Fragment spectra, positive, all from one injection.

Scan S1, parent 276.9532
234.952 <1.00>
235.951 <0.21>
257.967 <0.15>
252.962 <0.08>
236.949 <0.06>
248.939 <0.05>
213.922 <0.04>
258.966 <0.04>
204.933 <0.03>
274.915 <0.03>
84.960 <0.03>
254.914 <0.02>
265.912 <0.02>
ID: Reads as inorganic or metal-containing ion. Confidence 0.80. Observed at 3.5 min.

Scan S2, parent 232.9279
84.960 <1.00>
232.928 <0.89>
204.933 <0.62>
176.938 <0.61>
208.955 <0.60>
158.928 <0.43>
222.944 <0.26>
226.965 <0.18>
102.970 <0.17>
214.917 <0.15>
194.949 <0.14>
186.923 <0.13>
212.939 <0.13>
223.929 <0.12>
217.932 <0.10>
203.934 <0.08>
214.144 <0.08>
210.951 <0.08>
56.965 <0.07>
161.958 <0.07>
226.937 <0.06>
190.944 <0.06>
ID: Reads as inorganic or metal-containing ion. Confidence 0.80. Observed at 3.5 min.

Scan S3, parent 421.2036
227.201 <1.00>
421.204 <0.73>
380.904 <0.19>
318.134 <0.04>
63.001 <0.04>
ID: Ion C17H34NaO10+, likely [M+Na]+ of C17H34O10; structure open. This ion alone may not settle the call. Confidence 0.86. Observed at 3.5 min.
Fragment ions: 227.201 C14H27O2+ loss of C3H7NaO8; 421.204 C17H34NaO10+ precursor

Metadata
Instrument: Q Exactive
Study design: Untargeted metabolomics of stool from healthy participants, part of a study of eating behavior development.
Method: C18 RP-UHPLC, Q Exactive, positive mode
Run type: blank
Project: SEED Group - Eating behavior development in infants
Tags: Metabolomics
Repository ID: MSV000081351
